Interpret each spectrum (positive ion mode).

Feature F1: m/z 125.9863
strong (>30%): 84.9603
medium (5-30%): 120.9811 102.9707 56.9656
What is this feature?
Likely calcium adduct ion: CaC3H4NO2+. Estimated probability 0.65. Eluted at 295 s.

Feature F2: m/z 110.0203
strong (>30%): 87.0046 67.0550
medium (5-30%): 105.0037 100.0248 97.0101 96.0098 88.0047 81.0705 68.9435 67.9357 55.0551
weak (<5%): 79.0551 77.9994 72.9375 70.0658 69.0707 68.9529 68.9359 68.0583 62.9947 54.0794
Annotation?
Likely magnesium adduct ion: MgC2H4N3O+. This scan alone may not settle the call. Estimated probability 0.90. Eluted at 297 s.

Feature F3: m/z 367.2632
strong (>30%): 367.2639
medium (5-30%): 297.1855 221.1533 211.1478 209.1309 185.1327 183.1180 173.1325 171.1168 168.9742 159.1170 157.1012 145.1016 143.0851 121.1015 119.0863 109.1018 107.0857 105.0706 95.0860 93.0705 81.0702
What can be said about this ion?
Best ion formula, uncertain: C25H35O2+. Estimated probability 0.80. Eluted at 299 s.
Ranked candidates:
- Ophiobolin K, CC(C)=CC=CC(C)C1CCC2(C)CC3C(C(=O)CC3(C)O)C(C=O)=CCC12 as [M+H-H2O]+, p=0.10
- 6-epiophiobolin I, CC(C)=CC1CC(C)C2(CCC3(C)CC4C(C)=CC(=O)C4C(CO)=CCC32)O1 as [M+H-H2O]+, p=0.04
- C=C1CCCC2C1(C)CCC(C)C2(C)C=CC1=CCC(c2ccoc2)OC1 as [M+H]+, p=0.04
- not listed, p=0.82
Assigned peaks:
- 81.0702 = C6H9+
- 93.0705 = C7H9+
- 95.0860 = C7H11+
- 105.0706 = C8H9+
- 107.0857 = C8H11+
- 109.1018 = C8H13+
- 119.0863 = C9H11+
- 121.1015 = C9H13+
- 143.0851 = C11H11+
- 145.1016 = C11H13+
- 157.1012 = C12H13+
- 159.1170 = C12H15+
- 171.1168 = C13H15+
- 173.1325 = C13H17+
- 183.1180 = C14H15+
- 185.1327 = C14H17+
- 211.1478 = C16H19+
- 221.1533 = C14H21O2+
- 297.1855 = C20H25O2+
- 367.2639 = C25H35O2+ (precursor)

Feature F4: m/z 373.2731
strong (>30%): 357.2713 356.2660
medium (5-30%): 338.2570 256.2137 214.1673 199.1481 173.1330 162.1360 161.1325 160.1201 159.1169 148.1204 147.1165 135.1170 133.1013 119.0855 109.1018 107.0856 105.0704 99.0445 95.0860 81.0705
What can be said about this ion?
Best ion formula, uncertain: C24H37O3+. Estimated probability 0.53. Eluted at 300 s.
Assigned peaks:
- 81.0705 = C6H9+
- 95.0860 = C7H11+
- 99.0445 = C5H7O2+
- 105.0704 = C8H9+
- 107.0856 = C8H11+
- 109.1018 = C8H13+
- 119.0855 = C9H11+
- 133.1013 = C10H13+
- 135.1170 = C10H15+
- 147.1165 = C11H15+
- 159.1169 = C12H15+
- 161.1325 = C12H17+
- 173.1330 = C13H17+
- 199.1481 = C15H19+

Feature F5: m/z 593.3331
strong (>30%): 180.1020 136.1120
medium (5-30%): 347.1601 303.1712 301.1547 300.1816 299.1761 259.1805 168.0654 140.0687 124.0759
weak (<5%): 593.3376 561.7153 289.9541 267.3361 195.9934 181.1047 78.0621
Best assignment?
[M+H]+ of C33H44N4O6; best candidate, uncertain: Urobilinogen, CCC1=C(C)C(Cc2[nH]c(Cc3[nH]c(CC4NC(=O)C(C)=C4CC)c(C)c3CCC(=O)O)c(CCC(=O)O)c2C)NC1=O. Class: Tetrapyrroles and derivatives. Estimated probability 0.61. Eluted at 301 s.
Ranked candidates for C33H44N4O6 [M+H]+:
- Urobilinogen, CCC1=C(C)C(Cc2[nH]c(Cc3[nH]c(CC4NC(=O)C(C)=C4CC)c(C)c3CCC(=O)O)c(CCC(=O)O)c2C)NC1=O, p=0.61
- CCC1=C(C)C(Cc2[nH]c(Cc3[nH]c(CC4NC(=O)C(CC)=C4C)c(C)c3CCC(=O)O)c(CCC(=O)O)c2C)NC1=O, p=0.08
- not listed, p=0.31
Assigned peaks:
- 124.0759 = C7H10NO+
- 136.1120 = C9H14N+
- 168.0654 = C8H10NO3+
- 180.1020 = C10H14NO2+
- 259.1805 = C16H23N2O+
- 299.1761 = C18H23N2O2+
- 301.1547 = C17H21N2O3+
- 303.1712 = C17H23N2O3+
- 347.1601 = C18H23N2O5+
- 593.3376 = C33H45N4O6+ (precursor)

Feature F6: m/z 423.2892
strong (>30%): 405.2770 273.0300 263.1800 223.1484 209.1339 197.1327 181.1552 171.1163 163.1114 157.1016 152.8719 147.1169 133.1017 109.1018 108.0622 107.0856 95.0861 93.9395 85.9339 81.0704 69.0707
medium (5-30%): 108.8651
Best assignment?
Best ion formula, uncertain: C28H39O3+. Estimated probability 0.74. Eluted at 301 s.
Assigned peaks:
- 69.0707 = C5H9+
- 81.0704 = C6H9+
- 95.0861 = C7H11+
- 107.0856 = C8H11+
- 109.1018 = C8H13+
- 133.1017 = C10H13+
- 147.1169 = C11H15+
- 157.1016 = C12H13+
- 163.1114 = C11H15O+
- 171.1163 = C13H15+
- 197.1327 = C15H17+
- 209.1339 = C16H17+
- 223.1484 = C17H19+
- 263.1800 = C20H23+

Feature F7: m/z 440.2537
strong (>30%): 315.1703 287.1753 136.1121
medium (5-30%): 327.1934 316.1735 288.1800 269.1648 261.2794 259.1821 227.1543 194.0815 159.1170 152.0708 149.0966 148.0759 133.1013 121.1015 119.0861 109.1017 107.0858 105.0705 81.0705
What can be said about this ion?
Best ion formula, uncertain: C25H34N3O4+. This ion alone may not settle the call. Estimated probability 0.55. Eluted at 304 s.
Assigned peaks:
- 81.0705 = C6H9+
- 105.0705 = C8H9+
- 107.0858 = C8H11+
- 109.1017 = C8H13+
- 119.0861 = C9H11+
- 121.1015 = C9H13+
- 133.1013 = C10H13+
- 136.1121 = C9H14N+
- 148.0759 = C9H10NO+
- 149.0966 = C10H13O+
- 152.0708 = C8H10NO2+
- 159.1170 = C12H15+
- 194.0815 = C10H12NO3+
- 227.1543 = C15H19N2+
- 269.1648 = C17H21N2O+
- 287.1753 = C17H23N2O2+
- 315.1703 = C18H23N2O3+

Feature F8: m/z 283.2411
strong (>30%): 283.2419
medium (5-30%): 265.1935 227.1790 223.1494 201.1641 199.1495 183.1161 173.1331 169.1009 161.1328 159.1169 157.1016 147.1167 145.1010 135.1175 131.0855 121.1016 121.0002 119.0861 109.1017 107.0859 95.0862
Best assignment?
Composition C21H31+; not identified further. This scan alone may not settle the call. Estimated probability 0.93. Eluted at 305 s.
Ranked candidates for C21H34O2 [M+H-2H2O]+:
- C=CC1CCC2C3C(O)CC4CC(O)CCC4(C)C3CCC12C, p=0.14
- C=CC1CCC2C3CCC4CC(O)CCC4(C)C3CC(O)C12C, p=0.06
- pregnenediol, CC(O)C1CCC2C3CC=C4CC(O)CCC4(C)C3CCC12C, p=0.04
- not listed, p=0.76
Assigned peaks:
- 95.0862 = C7H11+
- 107.0859 = C8H11+
- 109.1017 = C8H13+
- 119.0861 = C9H11+
- 121.1016 = C9H13+
- 131.0855 = C10H11+
- 135.1175 = C10H15+
- 145.1010 = C11H13+
- 147.1167 = C11H15+
- 157.1016 = C12H13+
- 159.1169 = C12H15+
- 161.1328 = C12H17+
- 169.1009 = C13H13+
- 173.1331 = C13H17+
- 201.1641 = C15H21+
- 227.1790 = C17H23+
- 283.2419 = C21H31+ (precursor)

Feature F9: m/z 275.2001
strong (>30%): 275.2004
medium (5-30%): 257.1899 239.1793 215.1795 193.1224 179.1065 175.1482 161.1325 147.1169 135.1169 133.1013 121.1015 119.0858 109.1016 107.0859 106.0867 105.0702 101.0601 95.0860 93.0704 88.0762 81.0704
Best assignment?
Mass differences fit H2O to 257.1899, 2 H2O to 239.1793, C2H4O2 to 215.1795. Small ions: 161.1325 C12H17+, 147.1169 C11H15+, 135.1169 C10H15+, 133.1013 C10H13+, 121.1015 C9H13+, 119.0858 C9H11+, 109.1016 C8H13+, 107.0859 C8H11+, 105.0702 C8H9+, 101.0601 C5H9O2+, 95.0860 C7H11+, 93.0704 C7H9+, 81.0704 C6H9+. Eluted at 305 s.

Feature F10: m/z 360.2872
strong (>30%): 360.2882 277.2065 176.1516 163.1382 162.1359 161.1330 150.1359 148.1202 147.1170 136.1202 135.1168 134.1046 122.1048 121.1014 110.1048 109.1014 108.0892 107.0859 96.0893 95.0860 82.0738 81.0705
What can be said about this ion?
Small ions: 147.1170 C11H15+, 135.1168 C10H15+, 121.1014 C9H13+, 109.1014 C8H13+, 107.0859 C8H11+, 95.0860 C7H11+, 81.0705 C6H9+. Eluted at 306 s.

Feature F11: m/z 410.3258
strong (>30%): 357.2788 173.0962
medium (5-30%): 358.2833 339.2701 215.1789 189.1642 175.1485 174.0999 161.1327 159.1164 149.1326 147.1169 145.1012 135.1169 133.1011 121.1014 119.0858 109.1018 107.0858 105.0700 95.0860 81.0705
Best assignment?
[M+NH4]+ of C24H40O4; probably Deoxycholic acid, CC(CCC(=O)O)C1CCC2C3CCC4CC(O)CCC4(C)C3CC(O)C12C or a near isomer. Estimated probability 0.81. Eluted at 306 s.
Ranked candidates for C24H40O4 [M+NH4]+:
- Deoxycholic acid, CC(CCC(=O)O)C1CCC2C3CCC4CC(O)CCC4(C)C3CC(O)C12C, p=0.25
- Hyodeoxycholic acid, CC(CCC(=O)O)C1CCC2C3CC(O)C4CC(O)CCC4(C)C3CCC12C, p=0.08
- ChenoDeoxyCholic acid, CC(CCC(=O)O)C1CCC2C3C(O)CC4CC(O)CCC4(C)C3CCC12C, p=0.08
- CC(CCC(=O)O)C1CCC2C3CCC4CC(O)CCC4(C)C3C(O)CC12C, p=0.04
- 11beta,12beta-Dihydroxy-5beta-cholan-24-oic Acid, CC(CCC(=O)O)C1CCC2C3CCC4CCCCC4(C)C3C(O)C(O)C12C, p=0.04
- not listed, p=0.51
Assigned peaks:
- 81.0705 = C6H9+
- 95.0860 = C7H11+
- 105.0700 = C8H9+
- 107.0858 = C8H11+
- 109.1018 = C8H13+
- 119.0858 = C9H11+
- 121.1014 = C9H13+
- 133.1011 = C10H13+
- 135.1169 = C10H15+
- 145.1012 = C11H13+
- 147.1169 = C11H15+
- 149.1326 = C11H17+
- 159.1164 = C12H15+
- 161.1327 = C12H17+
- 173.0962 = C12H13O+
- 175.1485 = C13H19+
- 189.1642 = C14H21+
- 215.1789 = C16H23+
- 339.2701 = C24H35O+
- 357.2788 = C24H37O2+

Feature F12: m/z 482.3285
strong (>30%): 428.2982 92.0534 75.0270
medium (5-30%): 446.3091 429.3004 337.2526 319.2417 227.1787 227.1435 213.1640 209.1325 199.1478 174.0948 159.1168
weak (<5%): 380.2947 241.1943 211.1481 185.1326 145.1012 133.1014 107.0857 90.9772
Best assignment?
Tentatively CSCCNC(=O)CCC(C)C1CCC2C3C(O)CC4CC(O)CCC4(C)C3CC(O)C12C or a related isomer (C27H47NO4S, [M+H]+). Estimated probability 0.52. Eluted at 307 s.
Ranked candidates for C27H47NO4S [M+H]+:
- CSCCNC(=O)CCC(C)C1CCC2C3C(O)CC4CC(O)CCC4(C)C3CC(O)C12C, p=0.27
- CSCCNC(=O)CCC(C)C1CCC2C3C(O)C(O)C4CC(O)CCC4(C)C3CCC12C, p=0.14
- CSCCNC(=O)CCC(C)C1C(O)CC2C3C(O)CC4CC(O)CCC4(C)C3CCC21C (in silico), p=0.03
- not listed, p=0.56
Assigned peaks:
- 75.0270 = C3H7S+
- 92.0534 = C3H10NS+
- 107.0857 = C8H11+
- 133.1014 = C10H13+
- 145.1012 = C11H13+
- 159.1168 = C12H15+
- 174.0948 = C8H16NOS+
- 185.1326 = C14H17+
- 199.1478 = C15H19+
- 209.1325 = C16H17+
- 211.1481 = C16H19+
- 213.1640 = C16H21+
- 227.1435 = C16H19O+
- 319.2417 = C24H31+
- 337.2526 = C24H33O+
- 380.2947 = C26H38NO+
- 428.2982 = C27H42NOS+
- 446.3091 = C27H44NO2S+

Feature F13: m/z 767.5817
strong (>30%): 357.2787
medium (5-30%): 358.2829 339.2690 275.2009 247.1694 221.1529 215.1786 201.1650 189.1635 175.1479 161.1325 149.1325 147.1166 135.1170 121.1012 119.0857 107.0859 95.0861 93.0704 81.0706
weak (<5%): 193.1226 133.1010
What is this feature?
Tentatively CC(CCC(=O)OC1CCC2(C)C(CCC3C2CC(O)C2(C)C(C(C)CCC(=O)O)CCC32)C1)C1CCC2C3CCC4CC(O)CCC4(C)C3CC(O)C12C or a related isomer (C48H78O7, [M+H]+). Estimated probability 0.51. Eluted at 309 s.
Assigned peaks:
- 81.0706 = C6H9+
- 93.0704 = C7H9+
- 95.0861 = C7H11+
- 107.0859 = C8H11+
- 119.0857 = C9H11+
- 121.1012 = C9H13+
- 133.1010 = C10H13+
- 135.1170 = C10H15+
- 147.1166 = C11H15+
- 149.1325 = C11H17+
- 161.1325 = C12H17+
- 175.1479 = C13H19+
- 189.1635 = C14H21+
- 193.1226 = C12H17O2+
- 201.1650 = C15H21+
- 247.1694 = C16H23O2+
- 275.2009 = C18H27O2+
- 339.2690 = C24H35O+
- 357.2787 = C24H37O2+

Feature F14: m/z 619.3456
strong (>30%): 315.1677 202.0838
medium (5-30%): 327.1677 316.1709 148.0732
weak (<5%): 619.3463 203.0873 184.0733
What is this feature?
[M+Na]+ of C33H48N4O6, probably Stercobilinogen, CCC1C(=O)NC(Cc2[nH]c(Cc3[nH]c(CC4NC(=O)C(C)C4CC)c(C)c3CCC(=O)O)c(CCC(=O)O)c2C)C1C. Estimated probability 0.77. Eluted at 309 s.
Ranked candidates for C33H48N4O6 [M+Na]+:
- Stercobilinogen, CCC1C(=O)NC(Cc2[nH]c(Cc3[nH]c(CC4NC(=O)C(C)C4CC)c(C)c3CCC(=O)O)c(CCC(=O)O)c2C)C1C, p=0.77
- not listed, p=0.23
Assigned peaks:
- 148.0732 = C7H11NNaO+
- 202.0838 = C10H13NNaO2+
- 619.3463 = C33H48N4NaO6+ (precursor)

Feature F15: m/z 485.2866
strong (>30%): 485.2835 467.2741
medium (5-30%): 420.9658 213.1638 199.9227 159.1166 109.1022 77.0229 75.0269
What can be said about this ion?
Composition C27H42NaO6+; not identified further. This scan alone may not settle the call. Eluted at 309 s.

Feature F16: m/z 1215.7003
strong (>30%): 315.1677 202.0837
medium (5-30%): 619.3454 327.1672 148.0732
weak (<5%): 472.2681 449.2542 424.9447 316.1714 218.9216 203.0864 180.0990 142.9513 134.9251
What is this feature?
Best ion formula, uncertain: C66H96N8NaO12+. Estimated probability 0.88. Eluted at 310 s.
Ranked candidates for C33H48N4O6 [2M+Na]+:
- Stercobilinogen, CCC1C(=O)NC(Cc2[nH]c(Cc3[nH]c(CC4NC(=O)C(C)C4CC)c(C)c3CCC(=O)O)c(CCC(=O)O)c2C)C1C, p=0.30
- not listed, p=0.70
Assigned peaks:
- 148.0732 = C7H11NNaO+

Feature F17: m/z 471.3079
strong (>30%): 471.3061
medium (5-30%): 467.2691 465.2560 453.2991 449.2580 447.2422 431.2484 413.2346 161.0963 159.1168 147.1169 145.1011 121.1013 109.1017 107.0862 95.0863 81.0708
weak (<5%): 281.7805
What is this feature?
Mass differences fit H2O to 453.2991. Small ions: 159.1168 C12H15+, 147.1169 C11H15+, 145.1011 C11H13+, 121.1013 C9H13+, 109.1017 C8H13+, 107.0862 C8H11+. Eluted at 312 s.

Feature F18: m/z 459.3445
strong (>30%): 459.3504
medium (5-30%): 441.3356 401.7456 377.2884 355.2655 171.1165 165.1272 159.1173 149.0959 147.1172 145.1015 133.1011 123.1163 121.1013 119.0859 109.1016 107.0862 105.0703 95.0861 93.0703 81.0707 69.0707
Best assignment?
Best ion formula, uncertain: C29H47O4+. Estimated probability 0.52. Eluted at 313 s.
Assigned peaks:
- 69.0707 = C5H9+
- 81.0707 = C6H9+
- 93.0703 = C7H9+
- 95.0861 = C7H11+
- 105.0703 = C8H9+
- 107.0862 = C8H11+
- 109.1016 = C8H13+
- 119.0859 = C9H11+
- 121.1013 = C9H13+
- 123.1163 = C9H15+
- 133.1011 = C10H13+
- 145.1015 = C11H13+
- 147.1172 = C11H15+
- 149.0959 = C10H13O+
- 159.1173 = C12H15+
- 165.1272 = C11H17O+
- 171.1165 = C13H15+
- 459.3504 = C29H47O4+ (precursor)

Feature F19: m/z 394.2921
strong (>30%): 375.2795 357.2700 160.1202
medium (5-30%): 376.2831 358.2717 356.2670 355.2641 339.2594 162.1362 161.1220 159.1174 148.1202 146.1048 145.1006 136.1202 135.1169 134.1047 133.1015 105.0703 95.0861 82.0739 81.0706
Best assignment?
Small ions: 159.1174 C12H15+, 135.1169 C10H15+, 133.1015 C10H13+, 105.0703 C8H9+, 95.0861 C7H11+. Eluted at 315 s.

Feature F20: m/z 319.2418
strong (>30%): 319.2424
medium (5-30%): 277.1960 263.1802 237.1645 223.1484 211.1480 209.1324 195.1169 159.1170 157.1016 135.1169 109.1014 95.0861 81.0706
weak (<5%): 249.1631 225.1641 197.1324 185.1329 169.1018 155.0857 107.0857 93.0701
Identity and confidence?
Best ion formula, uncertain: C24H31+. Estimated probability 0.77. Eluted at 317 s.
Assigned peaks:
- 81.0706 = C6H9+
- 93.0701 = C7H9+
- 95.0861 = C7H11+
- 107.0857 = C8H11+
- 109.1014 = C8H13+
- 135.1169 = C10H15+
- 155.0857 = C12H11+
- 157.1016 = C12H13+
- 159.1170 = C12H15+
- 169.1018 = C13H13+
- 185.1329 = C14H17+
- 195.1169 = C15H15+
- 197.1324 = C15H17+
- 209.1324 = C16H17+
- 211.1480 = C16H19+
- 223.1484 = C17H19+
- 225.1641 = C17H21+
- 237.1645 = C18H21+
- 263.1802 = C20H23+
- 277.1960 = C21H25+
- 319.2424 = C24H31+ (precursor)

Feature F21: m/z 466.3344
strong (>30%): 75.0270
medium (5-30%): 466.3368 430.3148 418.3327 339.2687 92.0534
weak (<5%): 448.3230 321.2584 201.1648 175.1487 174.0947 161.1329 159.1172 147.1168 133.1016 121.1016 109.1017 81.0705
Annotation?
Tentatively CSCCNC(=O)CCC(C)C1CCC2C3CCC4CC(O)CCC4(C)C3CC(O)C12C or a related isomer (C27H47NO3S, [M+H]+). Estimated probability 0.52. Eluted at 317 s.
Ranked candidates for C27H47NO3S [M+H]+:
- CSCCNC(=O)CCC(C)C1CCC2C3CCC4CC(O)CCC4(C)C3CC(O)C12C, p=0.31
- CSCCNC(=O)CCC(C)C1CCC2C3C(O)CC4CC(O)CCC4(C)C3CCC12C, p=0.19
- not listed, p=0.50
Assigned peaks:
- 75.0270 = C3H7S+
- 81.0705 = C6H9+
- 92.0534 = C3H10NS+
- 339.2687 = C24H35O+
- 418.3327 = C26H44NO3+
- 430.3148 = C27H44NOS+
- 466.3368 = C27H48NO3S+ (precursor)

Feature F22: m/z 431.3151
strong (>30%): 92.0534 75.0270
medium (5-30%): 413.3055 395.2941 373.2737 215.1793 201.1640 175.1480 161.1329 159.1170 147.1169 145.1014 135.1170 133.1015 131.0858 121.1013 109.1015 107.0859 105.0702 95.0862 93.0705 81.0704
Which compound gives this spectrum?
Best ion formula, uncertain: C27H43O4+. Estimated probability 0.78. Eluted at 318 s.
Ranked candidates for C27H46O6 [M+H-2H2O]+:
- CC(CCC(=O)OCC(O)CO)C1CCC2C3C(O)CC4CC(O)CCC4(C)C3CCC12C (in silico), p=0.06
- CC(CCC(=O)OCC(O)CO)C1CCC2C3CC(O)C4CC(O)CCC4(C)C3CCC12C (in silico), p=0.04
- not listed, p=0.90
Assigned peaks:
- 81.0704 = C6H9+
- 93.0705 = C7H9+
- 95.0862 = C7H11+
- 105.0702 = C8H9+
- 107.0859 = C8H11+
- 109.1015 = C8H13+
- 121.1013 = C9H13+
- 131.0858 = C10H11+
- 133.1015 = C10H13+
- 135.1170 = C10H15+
- 145.1014 = C11H13+
- 147.1169 = C11H15+
- 159.1170 = C12H15+
- 161.1329 = C12H17+
- 175.1480 = C13H19+
- 201.1640 = C15H21+
- 215.1793 = C16H23+
- 373.2737 = C24H37O3+
- 395.2941 = C27H39O2+
- 413.3055 = C27H41O3+

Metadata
Sample origin: Rattus norvegicus
MS platform: Q Exactive
Preparation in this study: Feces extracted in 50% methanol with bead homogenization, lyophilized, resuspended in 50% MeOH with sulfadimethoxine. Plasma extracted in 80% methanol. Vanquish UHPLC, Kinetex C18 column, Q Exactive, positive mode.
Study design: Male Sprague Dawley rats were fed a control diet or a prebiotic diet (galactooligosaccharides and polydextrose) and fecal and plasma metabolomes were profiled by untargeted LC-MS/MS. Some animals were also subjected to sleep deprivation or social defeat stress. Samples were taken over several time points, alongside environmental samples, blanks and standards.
Treatment: control diet
Extract: methanol-water methanol-water (1:1)
Sleep: ad libitum
Latitude and longitude as deposited: 42.06 N, 87.67 W
Strain: Sprague Dawley
Material: feces
Time: time point 4
Method: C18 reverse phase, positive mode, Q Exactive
Dataset: ONR Primary - Stool and Plasma
